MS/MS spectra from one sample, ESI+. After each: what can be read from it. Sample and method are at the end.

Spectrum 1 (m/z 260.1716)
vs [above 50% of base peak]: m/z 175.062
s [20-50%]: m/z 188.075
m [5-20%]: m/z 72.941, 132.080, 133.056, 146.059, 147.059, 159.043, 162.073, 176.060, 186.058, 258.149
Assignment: Likely calcium adduct ion: CaC15H26N+. A better scan would help confirm this. (p = 0.72). Retention time: 4.9 min.

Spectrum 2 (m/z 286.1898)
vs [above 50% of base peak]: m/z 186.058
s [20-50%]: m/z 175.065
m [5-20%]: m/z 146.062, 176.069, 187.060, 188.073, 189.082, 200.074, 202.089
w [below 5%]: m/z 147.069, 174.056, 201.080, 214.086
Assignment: Likely calcium adduct ion: CaC17H28N+. (p = 0.81). Retention time: 4.9 min.

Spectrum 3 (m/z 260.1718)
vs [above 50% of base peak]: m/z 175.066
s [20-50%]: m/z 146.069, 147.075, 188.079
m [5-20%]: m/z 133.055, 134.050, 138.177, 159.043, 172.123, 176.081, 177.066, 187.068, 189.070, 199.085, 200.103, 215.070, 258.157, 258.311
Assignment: Likely calcium adduct ion: CaC15H26N+. A better scan would help confirm this. (p = 0.70). Retention time: 5.0 min.

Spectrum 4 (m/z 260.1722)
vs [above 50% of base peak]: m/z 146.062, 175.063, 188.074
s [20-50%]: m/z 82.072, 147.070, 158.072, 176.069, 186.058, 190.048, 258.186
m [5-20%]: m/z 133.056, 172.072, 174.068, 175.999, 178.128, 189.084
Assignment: Likely calcium adduct ion: CaC15H26N+. A better scan would help confirm this. (p = 0.57). Retention time: 5.0 min.

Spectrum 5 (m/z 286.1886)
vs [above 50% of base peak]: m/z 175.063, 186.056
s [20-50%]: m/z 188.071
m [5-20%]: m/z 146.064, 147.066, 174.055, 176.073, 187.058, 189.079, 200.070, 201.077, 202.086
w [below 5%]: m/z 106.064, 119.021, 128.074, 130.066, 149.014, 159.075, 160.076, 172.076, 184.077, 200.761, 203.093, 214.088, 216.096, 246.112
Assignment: Likely calcium adduct ion: CaC15H29NNa+. (p = 0.79). Retention time: 5.1 min.

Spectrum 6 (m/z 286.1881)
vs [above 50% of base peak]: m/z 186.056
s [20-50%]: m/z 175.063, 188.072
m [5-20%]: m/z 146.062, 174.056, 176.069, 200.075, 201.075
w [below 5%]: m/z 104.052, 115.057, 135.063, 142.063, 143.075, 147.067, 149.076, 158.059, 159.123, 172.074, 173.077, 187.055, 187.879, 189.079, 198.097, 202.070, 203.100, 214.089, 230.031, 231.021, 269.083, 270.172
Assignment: Likely calcium adduct ion: CaC15H29NNa+. (p = 0.79). Retention time: 5.1 min.

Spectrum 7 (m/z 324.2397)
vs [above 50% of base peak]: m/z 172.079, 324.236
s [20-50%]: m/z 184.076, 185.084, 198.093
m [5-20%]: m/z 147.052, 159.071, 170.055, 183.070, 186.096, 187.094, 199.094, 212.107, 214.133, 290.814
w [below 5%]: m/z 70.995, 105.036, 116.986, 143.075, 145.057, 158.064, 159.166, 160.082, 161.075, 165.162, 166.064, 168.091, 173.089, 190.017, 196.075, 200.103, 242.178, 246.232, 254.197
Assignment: Likely calcium adduct ion: CaC17H36N2O+. (p = 0.70). Retention time: 5.1 min.

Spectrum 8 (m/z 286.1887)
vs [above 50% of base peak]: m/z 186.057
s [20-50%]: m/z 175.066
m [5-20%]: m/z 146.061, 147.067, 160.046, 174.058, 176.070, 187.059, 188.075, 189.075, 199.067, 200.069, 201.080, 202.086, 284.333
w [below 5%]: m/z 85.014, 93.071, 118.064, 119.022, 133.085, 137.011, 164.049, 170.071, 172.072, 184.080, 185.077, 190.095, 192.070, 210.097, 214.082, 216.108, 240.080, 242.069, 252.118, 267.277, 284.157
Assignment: Likely calcium adduct ion: CaC17H28N+. A better scan would help confirm this. (p = 0.77). Retention time: 5.1 min.

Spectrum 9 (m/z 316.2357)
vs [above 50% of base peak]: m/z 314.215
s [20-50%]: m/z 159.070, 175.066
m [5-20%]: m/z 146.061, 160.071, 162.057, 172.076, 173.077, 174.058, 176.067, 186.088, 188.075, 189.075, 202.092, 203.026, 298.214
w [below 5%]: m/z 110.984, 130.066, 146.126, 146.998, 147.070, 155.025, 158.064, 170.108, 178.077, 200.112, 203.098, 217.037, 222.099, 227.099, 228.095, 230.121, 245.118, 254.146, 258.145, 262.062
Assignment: Likely calcium adduct ion: CaC15H36N2O2+. (p = 0.79). Retention time: 5.2 min.

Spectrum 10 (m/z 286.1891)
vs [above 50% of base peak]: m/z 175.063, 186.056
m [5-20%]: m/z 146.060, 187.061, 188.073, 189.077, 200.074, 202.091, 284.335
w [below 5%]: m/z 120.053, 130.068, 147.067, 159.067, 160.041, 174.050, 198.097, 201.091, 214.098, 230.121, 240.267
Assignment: Likely calcium adduct ion: CaC17H28N+. A better scan would help confirm this. (p = 0.75). Retention time: 5.2 min.

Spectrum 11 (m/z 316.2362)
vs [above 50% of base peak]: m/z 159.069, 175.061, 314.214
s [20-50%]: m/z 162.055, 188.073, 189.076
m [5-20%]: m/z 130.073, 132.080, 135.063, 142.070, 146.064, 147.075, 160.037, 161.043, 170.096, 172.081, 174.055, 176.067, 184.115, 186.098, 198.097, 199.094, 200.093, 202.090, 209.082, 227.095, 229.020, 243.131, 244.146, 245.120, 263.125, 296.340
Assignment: Likely magnesium adduct ion: MgC16H33N2ONa+. (p = 0.55). Retention time: 5.2 min.

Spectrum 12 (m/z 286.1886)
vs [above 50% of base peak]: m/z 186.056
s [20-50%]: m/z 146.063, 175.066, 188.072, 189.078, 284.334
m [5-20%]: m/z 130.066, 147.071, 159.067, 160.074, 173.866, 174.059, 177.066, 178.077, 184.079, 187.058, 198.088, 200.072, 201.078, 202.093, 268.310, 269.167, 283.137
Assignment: Likely calcium adduct ion: CaC17H28N+. A better scan would help confirm this. (p = 0.74). Retention time: 5.3 min.

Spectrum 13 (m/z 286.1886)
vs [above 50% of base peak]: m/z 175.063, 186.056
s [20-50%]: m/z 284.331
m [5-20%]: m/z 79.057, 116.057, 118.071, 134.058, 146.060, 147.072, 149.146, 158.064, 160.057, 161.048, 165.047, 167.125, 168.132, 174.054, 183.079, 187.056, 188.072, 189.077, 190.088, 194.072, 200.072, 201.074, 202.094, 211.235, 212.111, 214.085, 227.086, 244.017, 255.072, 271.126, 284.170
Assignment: Likely calcium adduct ion: CaC17H28N+. A better scan would help confirm this. (p = 0.75). Retention time: 5.3 min.

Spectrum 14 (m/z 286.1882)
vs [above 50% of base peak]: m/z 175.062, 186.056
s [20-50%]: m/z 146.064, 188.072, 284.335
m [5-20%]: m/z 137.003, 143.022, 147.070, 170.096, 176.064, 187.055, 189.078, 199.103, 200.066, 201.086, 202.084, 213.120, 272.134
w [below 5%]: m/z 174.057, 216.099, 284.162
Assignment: Likely calcium adduct ion: CaC15H29NNa+. (p = 0.79). Retention time: 5.4 min.

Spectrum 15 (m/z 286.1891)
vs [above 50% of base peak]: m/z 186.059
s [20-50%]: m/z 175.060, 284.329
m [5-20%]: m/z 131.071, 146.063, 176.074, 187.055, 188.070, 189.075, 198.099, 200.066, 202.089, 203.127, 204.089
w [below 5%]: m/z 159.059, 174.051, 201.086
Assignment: Likely calcium adduct ion: CaC17H28N+. A better scan would help confirm this. (p = 0.75). Retention time: 5.4 min.

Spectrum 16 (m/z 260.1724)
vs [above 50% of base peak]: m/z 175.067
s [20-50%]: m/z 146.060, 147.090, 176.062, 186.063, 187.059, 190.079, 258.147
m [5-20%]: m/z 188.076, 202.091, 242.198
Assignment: Likely calcium adduct ion: CaC15H26N+. A better scan would help confirm this. (p = 0.63). Retention time: 5.4 min.

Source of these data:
Organism: Pseudomonas aeruginosa
Acquired on: microTOF LC
Extract: ethyl acetate/methanol
Strain: PA14
Genotype: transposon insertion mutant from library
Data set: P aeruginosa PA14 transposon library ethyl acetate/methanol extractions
Keywords: proteomics
